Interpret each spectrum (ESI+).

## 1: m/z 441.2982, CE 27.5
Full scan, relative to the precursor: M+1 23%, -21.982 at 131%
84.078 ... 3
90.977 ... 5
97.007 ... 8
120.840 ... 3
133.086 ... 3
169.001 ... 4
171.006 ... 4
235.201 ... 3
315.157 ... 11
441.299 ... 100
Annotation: Ion formula C26H42NaO4+; adduct and structure open. Another ion of the same compound would help confirm this. Elutes at 1915 s.

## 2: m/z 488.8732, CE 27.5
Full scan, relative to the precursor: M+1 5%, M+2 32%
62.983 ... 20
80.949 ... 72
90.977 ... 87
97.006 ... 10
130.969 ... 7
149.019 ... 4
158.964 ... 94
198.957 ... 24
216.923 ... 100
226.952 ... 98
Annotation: Reads as inorganic or metal-containing ion. Elutes at 1913 s.

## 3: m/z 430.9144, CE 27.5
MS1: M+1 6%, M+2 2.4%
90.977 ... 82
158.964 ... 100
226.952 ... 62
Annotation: Likely salt cluster ion: C6H6O12Na7+. Elutes at 1912 s.

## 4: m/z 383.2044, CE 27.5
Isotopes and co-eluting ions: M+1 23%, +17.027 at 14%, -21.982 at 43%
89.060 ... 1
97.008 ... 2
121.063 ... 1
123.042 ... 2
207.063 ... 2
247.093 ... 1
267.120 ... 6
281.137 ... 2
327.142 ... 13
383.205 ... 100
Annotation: [M+Na]+ of C18H32O7, probably Tributyl citrate, CCCCOC(=O)CC(O)(CC(=O)OCCCC)C(=O)OCCCC. Class: Carboxylic acids and derivatives. Elutes at 1915 s.
Possible structures for C18H32O7 [M+Na]+ (probability): 85% Tributyl citrate, CCCCOC(=O)CC(O)(CC(=O)OCCCC)C(=O)OCCCC; 5% tris(2-methylpropyl) 2-hydroxypropane-1,2,3-tricarboxylate, CC(C)COC(=O)CC(O)(CC(=O)OCC(C)C)C(=O)OCC(C)C; 10% something else
Peak assignments: 89.060 C4H9O2+; 121.063 C6H10NaO+; 123.042 C5H8NaO2+; 207.063 C9H12NaO4+ (loss of C9H20O3); 267.120 C12H20NaO5+ (loss of C6H12O2); 281.137 C13H22NaO5+ (loss of C5H10O2); 327.142 C14H24NaO7+ (loss of C4H8); 383.205 C18H32NaO7+ precursor

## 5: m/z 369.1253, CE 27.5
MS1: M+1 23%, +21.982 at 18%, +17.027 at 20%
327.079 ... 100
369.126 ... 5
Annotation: [M+H]+ of C21H21O4P; best candidate, uncertain: 2-Isopropylphenyl diphenyl phosphate, CC(C)c1ccccc1OP(=O)(Oc1ccccc1)Oc1ccccc1. Elutes at 1910 s.
Possible structures for C21H21O4P [M+H]+ (probability): 57% 2-Isopropylphenyl diphenyl phosphate, CC(C)c1ccccc1OP(=O)(Oc1ccccc1)Oc1ccccc1; 16% diphenyl (4-propan-2-ylphenyl) phosphate, CC(C)c1ccc(OP(=O)(Oc2ccccc2)Oc2ccccc2)cc1; 27% something else
Peak assignments: 327.079 C18H16O4P+ (loss of C3H6); 369.126 C21H22O4P+ precursor

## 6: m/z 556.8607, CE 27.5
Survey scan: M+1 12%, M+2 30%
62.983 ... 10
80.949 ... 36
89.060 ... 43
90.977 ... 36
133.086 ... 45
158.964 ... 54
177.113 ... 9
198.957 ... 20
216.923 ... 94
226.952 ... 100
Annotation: Reads as inorganic or metal-containing ion. Elutes at 1914 s.

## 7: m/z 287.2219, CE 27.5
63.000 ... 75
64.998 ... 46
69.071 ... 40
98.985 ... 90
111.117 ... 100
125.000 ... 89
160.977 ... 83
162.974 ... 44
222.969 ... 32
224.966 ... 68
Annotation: Likely formula C16H30O4 ([M+H]+, ion C16H31O4+). Some main peaks are unassigned, so the spectrum may be mixed. The spectrum may be mixed. Elutes at 1911 s.

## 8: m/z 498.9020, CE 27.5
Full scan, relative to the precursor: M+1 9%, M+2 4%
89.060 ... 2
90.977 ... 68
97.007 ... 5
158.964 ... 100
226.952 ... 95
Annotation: Likely salt cluster ion: C7H3O10F6Na6+. Elutes at 1913 s.

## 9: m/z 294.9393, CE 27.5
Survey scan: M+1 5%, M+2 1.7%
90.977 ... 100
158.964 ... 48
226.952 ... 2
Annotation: Reads as inorganic or metal-containing ion. Elutes at 1915 s.

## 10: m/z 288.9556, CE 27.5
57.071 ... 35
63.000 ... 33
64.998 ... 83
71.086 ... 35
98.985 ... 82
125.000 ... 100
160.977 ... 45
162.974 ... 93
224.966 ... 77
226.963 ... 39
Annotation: Formula: undetermined. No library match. The spectrum may be mixed. Elutes at 1914 s.

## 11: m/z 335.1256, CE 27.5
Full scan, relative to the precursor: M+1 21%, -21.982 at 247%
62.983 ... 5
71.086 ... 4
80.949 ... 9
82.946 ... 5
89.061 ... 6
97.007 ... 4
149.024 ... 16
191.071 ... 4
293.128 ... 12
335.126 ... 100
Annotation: Likely Benzyl butyl phthalate, CCCCOC(=O)c1ccccc1C(=O)OCc1ccccc1 or a close isomer (C19H20O4, [M+Na]+). Another ion of the same compound would help confirm this. Elutes at 1913 s.
Peak assignments: 71.086 C5H11+; 149.024 C8H5O3+ (loss of C11H15NaO); 191.071 C11H11O3+ (loss of C8H9NaO); 335.126 C19H20NaO4+ precursor

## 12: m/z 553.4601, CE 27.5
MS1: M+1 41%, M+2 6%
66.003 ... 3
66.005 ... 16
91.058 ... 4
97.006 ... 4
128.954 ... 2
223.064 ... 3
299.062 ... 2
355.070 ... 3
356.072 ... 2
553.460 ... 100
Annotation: Ion formula C35H62NaO3+; adduct and structure open. Another ion of the same compound would help confirm this. Elutes at 1913 s.

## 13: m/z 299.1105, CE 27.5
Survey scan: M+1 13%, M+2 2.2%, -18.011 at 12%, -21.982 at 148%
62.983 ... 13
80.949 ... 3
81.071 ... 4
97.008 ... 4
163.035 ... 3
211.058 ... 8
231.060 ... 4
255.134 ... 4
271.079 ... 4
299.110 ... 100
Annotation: Ion formula C12H20NaO7+; adduct and structure open. Class: Carboxylic acids and derivatives. Elutes at 1911 s.
Peak assignments: 81.071 C6H9+; 211.058 C8H12NaO5+ (loss of C4H8O2); 271.079 C10H16NaO7+ (loss of C2H4); 299.110 C12H20NaO7+ precursor

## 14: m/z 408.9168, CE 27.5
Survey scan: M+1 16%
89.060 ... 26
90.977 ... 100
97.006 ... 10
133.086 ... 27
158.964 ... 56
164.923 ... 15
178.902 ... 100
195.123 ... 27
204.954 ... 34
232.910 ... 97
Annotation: Reads as inorganic or metal-containing ion. Elutes at 1912 s.

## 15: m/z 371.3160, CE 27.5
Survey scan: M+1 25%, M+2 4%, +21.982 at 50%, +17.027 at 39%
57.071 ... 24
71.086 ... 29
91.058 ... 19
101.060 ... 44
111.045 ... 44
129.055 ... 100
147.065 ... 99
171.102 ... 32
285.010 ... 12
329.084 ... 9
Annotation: [M+H]+ of C22H42O4, probably Di(2-ethylhexyl) adipate, CCCCC(CC)COC(=O)CCCCC(=O)OCC(CC)CCCC. Elutes at 1913 s.
Possible structures for C22H42O4 [M+H]+ (probability): 85% Di(2-ethylhexyl) adipate, CCCCC(CC)COC(=O)CCCCC(=O)OCC(CC)CCCC; 15% something else
Peak assignments: 57.071 C4H9+ (piece *CCCC); 71.086 C5H11+; 101.060 C5H9O2+; 111.045 C6H7O2+; 129.055 C6H9O3+; 147.065 C6H11O4+; 171.102 C9H15O3+

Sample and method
Source: Homo sapiens
Mass spectrometer: Thermo Q Exactive Orbitrap
Strain: TERT-hWA
Method: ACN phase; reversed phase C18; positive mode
Material: Adipocyte spheroids
Treatment: adipogenic differentiation cocktail
Extract: ACN phase
Time: day 12
Study: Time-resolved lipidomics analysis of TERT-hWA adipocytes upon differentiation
